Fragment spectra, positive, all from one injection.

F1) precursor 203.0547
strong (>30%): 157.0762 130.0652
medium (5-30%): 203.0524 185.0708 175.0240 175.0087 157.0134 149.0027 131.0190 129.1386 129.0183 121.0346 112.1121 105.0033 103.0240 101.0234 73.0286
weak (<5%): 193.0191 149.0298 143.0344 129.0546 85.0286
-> The ion is C8H11O6+. This scan alone may not settle the call. Some main peaks are unassigned, so the spectrum may be mixed. Observed at 168 s.

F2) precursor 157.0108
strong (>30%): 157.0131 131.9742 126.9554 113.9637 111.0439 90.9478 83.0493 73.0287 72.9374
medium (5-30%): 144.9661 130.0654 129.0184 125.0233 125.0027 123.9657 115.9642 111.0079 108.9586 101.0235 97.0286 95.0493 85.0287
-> Likely inorganic or metal-containing ion. This scan alone may not settle the call. Estimated probability 0.78. Observed at 169 s.

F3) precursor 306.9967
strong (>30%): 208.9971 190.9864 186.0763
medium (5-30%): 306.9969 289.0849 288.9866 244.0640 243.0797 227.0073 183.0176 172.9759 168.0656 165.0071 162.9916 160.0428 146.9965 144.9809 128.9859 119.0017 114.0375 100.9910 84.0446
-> Likely metal adduct ion. Estimated probability 0.55. Observed at 171 s.

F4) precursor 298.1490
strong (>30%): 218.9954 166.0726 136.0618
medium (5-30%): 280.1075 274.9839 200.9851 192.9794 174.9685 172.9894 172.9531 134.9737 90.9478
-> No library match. Formula: undetermined. Low-mass fragments fit 136.0618 C5H6N5+. Commonly read as 136.0618 (protonated adenine), though other structures fit. Observed at 172 s.

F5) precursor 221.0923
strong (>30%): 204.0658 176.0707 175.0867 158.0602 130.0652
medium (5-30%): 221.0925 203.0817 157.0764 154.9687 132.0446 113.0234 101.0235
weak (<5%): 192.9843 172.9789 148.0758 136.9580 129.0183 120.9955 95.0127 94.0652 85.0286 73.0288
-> [M+H]+ of C11H12N2O3; best candidate, uncertain: Oxindolylalanine, NC(CC1C(=O)Nc2ccccc21)C(=O)O. Estimated probability 0.59. Observed at 173 s.
Possible structures for C11H12N2O3 [M+H]+ (probability): Oxindolylalanine, NC(CC1C(=O)Nc2ccccc21)C(=O)O (59%); 2-amino-3-(5-hydroxy-1H-indol-4-yl)propanoic acid, NC(Cc1c(O)ccc2[nH]ccc12)C(=O)O (4%); 3-(4-oxo-2,3-dihydro-1H-quinazolin-2-yl)propanoic acid, O=C(O)CCC1NC(=O)c2ccccc2N1 (3%); not listed (34%)
Peak formulas, by exact mass: 221.0925 C11H13N2O3+ precursor; 204.0658 C11H10NO3+ (NH3 lost); 203.0817 C11H11N2O2+ (H2O lost); 176.0707 C10H10NO2+ (CH3NO lost); 175.0867 C10H11N2O+ (CH2O2 lost); 158.0602 C10H8NO+ (CH5NO2 lost); 157.0764 C10H9N2+ (CH2O2 + H2O lost); 132.0446 C8H6NO+ (C3H7NO2 lost); 130.0652 C9H8N+ (C2H5NO3 lost); 113.0234 C5H5O3+; 101.0235 C4H5O3+; 85.0286 C4H5O2+; 73.0288 C3H5O2+

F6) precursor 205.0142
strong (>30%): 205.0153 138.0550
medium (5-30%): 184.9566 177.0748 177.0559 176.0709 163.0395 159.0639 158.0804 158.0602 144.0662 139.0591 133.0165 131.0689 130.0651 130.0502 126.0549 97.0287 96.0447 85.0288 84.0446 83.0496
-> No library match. Formula: undetermined. Low-mass fragments fit 138.0550 C7H8NO2+, 130.0502 C5H8NO3+, 126.0549 C6H8NO2+. Observed at 174 s.

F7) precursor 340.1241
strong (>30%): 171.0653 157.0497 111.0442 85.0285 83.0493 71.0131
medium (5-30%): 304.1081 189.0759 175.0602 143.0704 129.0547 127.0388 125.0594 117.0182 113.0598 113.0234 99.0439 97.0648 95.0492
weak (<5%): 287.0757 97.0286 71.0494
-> C12H22NO10+; most likely C12H18O10 as [M+NH4]+. No structure assigned. Estimated probability 0.76. Observed at 175 s.
Possible structures for C12H18O10 [M+NH4]+ (probability): Lepidimoic acid, CC1OC(O)C(OC2OC(C(=O)O)=CC(O)C2O)C(O)C1O (17%); CC(O)C(O)C(O)C(C=O)OC1OC(C(=O)O)=CC(O)C1O (3%); not listed (80%)
Peak formulas, by exact mass: 287.0757 C12H15O8+ (2 H2O + NH3 lost); 189.0759 C8H13O5+; 175.0602 C7H11O5+; 171.0653 C8H11O4+; 157.0497 C7H9O4+; 143.0704 C7H11O3+; 129.0547 C6H9O3+; 127.0388 C6H7O3+; 125.0594 C7H9O2+; 117.0182 C4H5O4+; 113.0598 C6H9O2+; 113.0234 C5H5O3+; 111.0442 C6H7O2+; 99.0439 C5H7O2+; 97.0648 C6H9O+; 97.0286 C5H5O2+; 95.0492 C6H7O+; 85.0285 C4H5O2+; 83.0493 C5H7O+; 71.0494 C4H7O+; 71.0131 C3H3O2+

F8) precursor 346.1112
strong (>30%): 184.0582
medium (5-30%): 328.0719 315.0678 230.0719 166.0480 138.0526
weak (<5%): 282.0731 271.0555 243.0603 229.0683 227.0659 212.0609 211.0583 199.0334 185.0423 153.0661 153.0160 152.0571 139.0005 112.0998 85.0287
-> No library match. Tentative formulas, best first: C12H21NNaO9+ (score 0.19, explains 58%). Precursor loses C6H10O5 to 184.0582. Observed at 176 s.

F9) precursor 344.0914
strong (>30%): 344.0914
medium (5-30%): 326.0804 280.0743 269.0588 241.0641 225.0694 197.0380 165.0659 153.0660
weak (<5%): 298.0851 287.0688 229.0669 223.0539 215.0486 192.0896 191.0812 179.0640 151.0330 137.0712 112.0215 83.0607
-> C13H18N3O6S+; most likely C13H17N3O6S as [M+H]+. No structure assigned. Estimated probability 0.72. Observed at 178 s.
Peak formulas, by exact mass: 344.0914 C13H18N3O6S+ precursor; 326.0804 C13H16N3O5S+ (H2O lost); 298.0851 C12H16N3O4S+ (CH2O2 lost); 280.0743 C12H14N3O3S+ (CH2O2 + H2O lost); 269.0588 C11H13N2O4S+ (C2H5NO2 lost); 241.0641 C10H13N2O3S+; 225.0694 C10H13N2O2S+; 223.0539 C10H11N2O2S+; 197.0380 C8H9N2O2S+; 191.0812 C10H11N2O2+; 165.0659 C8H9N2O2+; 153.0660 C7H9N2O2+; 151.0330 C7H7N2S+; 112.0215 C5H6NS+

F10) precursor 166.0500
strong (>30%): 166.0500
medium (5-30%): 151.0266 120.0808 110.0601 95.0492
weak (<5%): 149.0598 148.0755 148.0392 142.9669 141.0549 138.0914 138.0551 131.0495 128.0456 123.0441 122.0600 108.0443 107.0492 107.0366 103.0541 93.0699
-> C8H8NO3+; most likely C8H7NO3 as [M+H]+. No structure assigned. Estimated probability 0.87. Observed at 178 s.
Possible structures for C8H7NO3 [M+H]+ (probability): Coixol, COc1ccc2nc(O)oc2c1 (23%); 5-methoxy-3H-1,3-benzoxazol-2-one, COc1ccc2oc(=O)[nH]c2c1 (11%); not listed (66%)
Peak formulas, by exact mass: 166.0500 C8H8NO3+ precursor; 151.0266 C7H5NO3+•; 148.0392 C8H6NO2+ (H2O lost); 138.0551 C7H8NO2+ (CO lost); 123.0441 C7H7O2+ (HNCO lost); 122.0600 C7H8NO+ (CO2 lost); 110.0601 C6H8NO+ (C2O2 lost); 107.0492 C7H7O+ (CHNO2 lost); 95.0492 C6H7O+ (C2HNO2 lost)

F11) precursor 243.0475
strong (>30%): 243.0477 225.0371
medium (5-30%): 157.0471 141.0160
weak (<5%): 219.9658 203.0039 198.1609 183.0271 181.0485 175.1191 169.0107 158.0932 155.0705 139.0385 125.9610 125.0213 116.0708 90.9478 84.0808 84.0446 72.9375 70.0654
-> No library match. Formula: undetermined. Precursor loses H2O to 225.0371, C3H2O3 to 157.0471. Observed at 180 s.

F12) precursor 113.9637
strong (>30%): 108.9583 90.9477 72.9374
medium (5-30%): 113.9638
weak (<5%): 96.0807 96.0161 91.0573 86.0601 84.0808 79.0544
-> Reads as iron adduct ion (FeC2H4NO+). Estimated probability 0.97. Observed at 183 s.

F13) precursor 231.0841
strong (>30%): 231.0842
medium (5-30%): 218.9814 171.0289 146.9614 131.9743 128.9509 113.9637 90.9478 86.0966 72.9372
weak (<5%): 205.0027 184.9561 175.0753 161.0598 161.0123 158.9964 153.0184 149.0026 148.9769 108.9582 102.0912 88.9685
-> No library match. Formula: undetermined. Observed at 185 s.

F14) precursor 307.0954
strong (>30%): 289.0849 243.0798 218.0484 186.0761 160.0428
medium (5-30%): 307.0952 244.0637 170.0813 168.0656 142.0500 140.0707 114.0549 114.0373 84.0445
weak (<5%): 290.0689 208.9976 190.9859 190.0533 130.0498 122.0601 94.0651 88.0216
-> Ion formula probably C11H19N2O6S+. Estimated probability 0.52. Observed at 186 s.
Peak formulas, by exact mass: 307.0952 C11H19N2O6S+ precursor; 290.0689 C11H16NO6S+ (NH3 lost); 289.0849 C11H17N2O5S+ (H2O lost); 244.0637 C10H14NO4S+ (CH5NO2 lost); 243.0798 C10H15N2O3S+ (CH2O2 + H2O lost); 218.0484 C8H12NO4S+ (C3H7NO2 lost); 186.0761 C8H12NO4+; 170.0813 C8H12NO3+; 168.0656 C8H10NO3+; 160.0428 C6H10NO2S+; 142.0500 C6H8NO3+; 140.0707 C7H10NO2+; 130.0498 C5H8NO3+; 114.0549 C5H8NO2+; 114.0373 C5H8NS+; 84.0445 C4H6NO+

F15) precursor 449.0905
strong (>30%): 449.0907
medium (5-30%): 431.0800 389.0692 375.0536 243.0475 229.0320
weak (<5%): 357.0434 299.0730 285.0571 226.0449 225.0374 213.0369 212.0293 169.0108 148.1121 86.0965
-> Ion formula probably C15H22NaO14+. Estimated probability 0.70. Observed at 193 s.
Peak formulas, by exact mass: 449.0907 C15H22NaO14+ precursor; 431.0800 C15H20NaO13+ (H2O lost); 389.0692 C13H18NaO12+ (C2H4O2 lost); 375.0536 C12H16NaO12+ (C3H6O2 lost); 357.0434 C12H14NaO11+ (C3H8O3 lost); 299.0730 C11H16NaO8+; 285.0571 C10H14NaO8+; 243.0475 C8H12NaO7+; 229.0320 C7H10NaO7+; 225.0374 C8H10NaO6+; 213.0369 C7H10NaO6+; 169.0108 C5H6NaO5+

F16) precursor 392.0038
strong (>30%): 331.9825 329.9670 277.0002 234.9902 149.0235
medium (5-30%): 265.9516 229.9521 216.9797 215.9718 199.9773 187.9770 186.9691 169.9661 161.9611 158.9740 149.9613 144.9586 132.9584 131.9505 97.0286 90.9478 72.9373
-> Likely inorganic or metal-containing ion. Estimated probability 0.80. Observed at 193 s.

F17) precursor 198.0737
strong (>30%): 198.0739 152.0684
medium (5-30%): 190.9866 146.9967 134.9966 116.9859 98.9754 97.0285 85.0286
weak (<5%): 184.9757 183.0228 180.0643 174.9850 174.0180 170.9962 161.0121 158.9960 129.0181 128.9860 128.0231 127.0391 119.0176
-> C7H13NNaO4+; most likely C7H13NO4 as [M+Na]+. No structure assigned. Estimated probability 0.72. Observed at 193 s.
Possible structures for C7H13NO4 [M+Na]+ (probability): 2-aminoheptanedioic acid, NC(CCCCC(=O)O)C(=O)O (11%); 2-[[(1R)-1-carboxyethyl]amino]butanoic acid, CCC(NC(C)C(=O)O)C(=O)O (3%); not listed (86%)
Peak formulas, by exact mass: 198.0739 C7H13NNaO4+ precursor; 152.0684 C6H11NNaO2+ (CH2O2 lost); 129.0181 C5H5O4+ (C2H8NNa lost); 127.0391 C6H7O3+ (CH6NNaO lost); 97.0285 C5H5O2+; 85.0286 C4H5O2+

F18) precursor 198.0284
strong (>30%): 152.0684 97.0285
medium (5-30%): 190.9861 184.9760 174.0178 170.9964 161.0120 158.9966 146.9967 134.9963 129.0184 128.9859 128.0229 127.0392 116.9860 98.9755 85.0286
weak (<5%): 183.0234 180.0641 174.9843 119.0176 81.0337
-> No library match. Formula: undetermined. Low-mass fragments fit 129.0184 C5H5O4+. Observed at 195 s.

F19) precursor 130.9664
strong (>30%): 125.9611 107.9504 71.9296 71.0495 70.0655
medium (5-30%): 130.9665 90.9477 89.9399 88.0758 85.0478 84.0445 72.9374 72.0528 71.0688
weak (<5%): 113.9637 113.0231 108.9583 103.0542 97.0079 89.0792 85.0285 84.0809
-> Likely inorganic or metal-containing ion. Estimated probability 0.80. Observed at 196 s.

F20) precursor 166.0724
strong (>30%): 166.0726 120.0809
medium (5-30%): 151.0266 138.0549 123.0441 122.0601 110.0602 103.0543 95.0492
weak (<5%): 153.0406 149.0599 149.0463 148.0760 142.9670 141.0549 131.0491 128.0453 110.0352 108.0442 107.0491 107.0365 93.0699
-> Ion formula probably C6H8N5O+. Observed at 197 s.

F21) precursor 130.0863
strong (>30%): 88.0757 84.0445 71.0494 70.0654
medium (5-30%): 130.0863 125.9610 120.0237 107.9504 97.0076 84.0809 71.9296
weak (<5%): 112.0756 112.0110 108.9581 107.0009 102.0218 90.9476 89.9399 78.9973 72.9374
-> C6H12NO2+; most likely C6H11NO2 as [M+H]+. No structure assigned. Estimated probability 0.80. Observed at 198 s.
Possible structures for C6H11NO2 [M+H]+ (probability): 4-Acetamidobutanal, CC(=O)NCCCC=O (19%); not listed (81%)
Peak formulas, by exact mass: 130.0863 C6H12NO2+ precursor; 88.0757 C4H10NO+ (C2H2O lost); 84.0809 C5H10N+ (CH2O2 lost); 84.0445 C4H6NO+ (C2H6O lost); 71.0494 C4H7O+ (C2H5NO lost); 70.0654 C4H8N+ (C2H4O2 lost)

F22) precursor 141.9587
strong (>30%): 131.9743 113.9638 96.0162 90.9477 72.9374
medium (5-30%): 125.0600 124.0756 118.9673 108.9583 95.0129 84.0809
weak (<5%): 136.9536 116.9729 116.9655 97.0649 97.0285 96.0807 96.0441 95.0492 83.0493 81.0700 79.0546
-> Likely inorganic or metal-containing ion. Estimated probability 0.80. Observed at 201 s.

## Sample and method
Sample origin: Solanum lycopersicum
Acquired on: Q Exactive
Method: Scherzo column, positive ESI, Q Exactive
Material: Seedling
Extract: methanol-water (1:1)
Time: 2 days post planting
Dataset: Tomato Endophyte Positive Mode
Repository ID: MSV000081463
